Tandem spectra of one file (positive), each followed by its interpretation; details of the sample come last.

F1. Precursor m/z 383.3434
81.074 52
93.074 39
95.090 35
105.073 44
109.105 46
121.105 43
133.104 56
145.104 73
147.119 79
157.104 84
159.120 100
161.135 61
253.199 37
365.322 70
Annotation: No annotation. tR 6.7 min.

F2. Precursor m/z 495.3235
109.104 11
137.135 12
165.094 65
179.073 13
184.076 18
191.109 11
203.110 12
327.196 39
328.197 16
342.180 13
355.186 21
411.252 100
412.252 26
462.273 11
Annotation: No confident match or formula. tR 6.5 min.

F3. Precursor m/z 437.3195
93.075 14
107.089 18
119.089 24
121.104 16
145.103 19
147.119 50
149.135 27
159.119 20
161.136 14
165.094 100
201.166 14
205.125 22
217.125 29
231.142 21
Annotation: Fragments with one fitting formula: 145.103 C11H13+. tR 6.5 min.

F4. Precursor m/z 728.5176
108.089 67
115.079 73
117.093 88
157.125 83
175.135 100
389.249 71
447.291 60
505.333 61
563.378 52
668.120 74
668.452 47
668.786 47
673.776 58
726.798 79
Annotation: Fragments with one fitting formula: 157.125 C9H17O2+, 117.093 C6H13O2+. tR 9.2 min.

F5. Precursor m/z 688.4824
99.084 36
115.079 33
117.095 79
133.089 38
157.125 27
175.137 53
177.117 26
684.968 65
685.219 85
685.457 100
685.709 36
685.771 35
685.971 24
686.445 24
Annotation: Ion formula probably C33H70NO13+. The call may need more than this one scan. tR 9.5 min.

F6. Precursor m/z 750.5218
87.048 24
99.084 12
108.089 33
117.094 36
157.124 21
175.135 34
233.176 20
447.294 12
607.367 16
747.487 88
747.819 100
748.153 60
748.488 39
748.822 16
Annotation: No annotation. tR 8.8 min.

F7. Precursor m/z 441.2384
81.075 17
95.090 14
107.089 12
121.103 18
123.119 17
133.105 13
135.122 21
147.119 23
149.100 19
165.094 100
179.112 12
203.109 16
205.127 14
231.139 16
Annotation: Fragments with one fitting formula: 121.103 C9H13+. tR 7.0 min.

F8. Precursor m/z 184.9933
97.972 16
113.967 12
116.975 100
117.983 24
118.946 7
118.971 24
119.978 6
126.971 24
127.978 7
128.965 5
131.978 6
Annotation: Reads as inorganic or metal-containing ion. tR 12.4 min.

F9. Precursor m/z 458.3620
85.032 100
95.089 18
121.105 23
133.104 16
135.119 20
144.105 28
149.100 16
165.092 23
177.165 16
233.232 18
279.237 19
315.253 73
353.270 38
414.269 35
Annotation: Fragments with one fitting formula: 135.119 C10H15+. tR 5.9 min.

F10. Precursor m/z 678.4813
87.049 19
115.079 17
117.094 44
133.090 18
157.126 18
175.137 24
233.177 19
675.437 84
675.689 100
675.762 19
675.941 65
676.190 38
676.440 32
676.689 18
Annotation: Ion formula probably C35H68NO11+. The call may need more than this one scan. tR 9.7 min.

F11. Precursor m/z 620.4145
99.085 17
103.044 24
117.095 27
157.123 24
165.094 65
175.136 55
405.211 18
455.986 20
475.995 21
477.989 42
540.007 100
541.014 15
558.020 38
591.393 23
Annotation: No confident match or formula. tR 7.6 min.

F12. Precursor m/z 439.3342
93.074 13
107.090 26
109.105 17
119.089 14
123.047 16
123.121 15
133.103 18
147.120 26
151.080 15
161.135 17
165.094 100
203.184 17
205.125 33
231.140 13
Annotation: Fragments with one fitting formula: 161.135 C12H17+. tR 7.7 min.

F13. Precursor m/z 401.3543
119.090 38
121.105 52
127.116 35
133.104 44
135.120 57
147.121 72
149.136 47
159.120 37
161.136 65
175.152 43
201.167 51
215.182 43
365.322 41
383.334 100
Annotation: Unassigned. tR 5.9 min.

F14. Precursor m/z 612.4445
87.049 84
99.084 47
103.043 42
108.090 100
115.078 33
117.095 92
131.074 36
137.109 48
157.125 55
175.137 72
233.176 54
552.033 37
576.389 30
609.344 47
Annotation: Fragments with one fitting formula: 137.109 C8H13N2+, 115.078 C6H11O2+. tR 8.0 min.

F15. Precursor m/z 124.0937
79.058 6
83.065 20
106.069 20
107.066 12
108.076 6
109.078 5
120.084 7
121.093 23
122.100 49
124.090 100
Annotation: Mass differences fit NH3 to 107.066. tR 12.1 min.

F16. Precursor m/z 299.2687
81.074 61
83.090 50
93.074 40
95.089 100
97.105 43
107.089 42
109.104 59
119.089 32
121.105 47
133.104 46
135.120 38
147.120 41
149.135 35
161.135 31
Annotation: No annotation. tR 6.8 min.

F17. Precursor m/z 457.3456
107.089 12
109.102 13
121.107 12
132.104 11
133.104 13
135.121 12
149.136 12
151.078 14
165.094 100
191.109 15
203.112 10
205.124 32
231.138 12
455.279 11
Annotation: Fragments with one fitting formula: 132.104 C6H14NO2+, 109.102 C8H13+. tR 7.0 min.

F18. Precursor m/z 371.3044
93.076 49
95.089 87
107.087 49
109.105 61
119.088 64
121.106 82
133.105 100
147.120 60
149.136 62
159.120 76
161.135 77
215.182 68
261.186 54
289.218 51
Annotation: Fragments with one fitting formula: 107.087 C8H11+. tR 7.1 min.

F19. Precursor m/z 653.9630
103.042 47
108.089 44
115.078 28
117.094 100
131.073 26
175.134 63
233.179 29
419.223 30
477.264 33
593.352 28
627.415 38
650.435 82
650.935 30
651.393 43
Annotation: No confident match or formula. tR 8.0 min.

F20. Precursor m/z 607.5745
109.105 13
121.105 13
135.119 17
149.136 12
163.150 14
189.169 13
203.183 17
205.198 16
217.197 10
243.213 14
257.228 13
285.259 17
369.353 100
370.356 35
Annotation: Fragments with one fitting formula: 163.150 C12H19+. tR 8.5 min.

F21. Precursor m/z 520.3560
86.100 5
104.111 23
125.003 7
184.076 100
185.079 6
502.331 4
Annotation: Ranked ion formulas (unconfirmed): C29H50N3O3S+ 0.08. tR 6.4 min.

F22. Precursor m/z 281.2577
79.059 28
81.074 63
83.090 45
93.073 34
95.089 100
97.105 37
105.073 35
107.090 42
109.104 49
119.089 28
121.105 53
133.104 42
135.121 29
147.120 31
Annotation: Unassigned. tR 6.8 min.

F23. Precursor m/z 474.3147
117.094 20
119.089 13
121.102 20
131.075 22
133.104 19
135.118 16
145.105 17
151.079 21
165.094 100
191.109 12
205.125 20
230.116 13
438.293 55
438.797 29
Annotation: Mass differences fit 2 H2O to 438.293. Fragments with one fitting formula: 135.118 C10H15+. tR 7.2 min.

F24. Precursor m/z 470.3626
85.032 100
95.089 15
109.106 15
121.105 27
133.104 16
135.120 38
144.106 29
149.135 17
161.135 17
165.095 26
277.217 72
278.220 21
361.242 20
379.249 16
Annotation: Fragments with one fitting formula: 149.135 C11H17+. tR 6.2 min.

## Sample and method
Organism: Mus musculus
MS platform: impact
Preparation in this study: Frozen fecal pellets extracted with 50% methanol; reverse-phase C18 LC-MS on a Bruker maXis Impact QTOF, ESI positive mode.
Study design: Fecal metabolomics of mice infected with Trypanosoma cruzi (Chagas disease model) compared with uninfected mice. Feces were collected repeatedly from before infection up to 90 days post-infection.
Run details: treatment: Trypanosoma cruzi infection (CL+Luc); extract: 50% methanol; infection phase: post; latitude and longitude as deposited: 32.84 N, 117.26 W; method: LC-MS C18 positive ESI, maXis Impact; material: feces; time: day 7 post-infection; health: Chagas disease (infected)
Keywords: Chagas, fecal, Trypanosoma cruzi
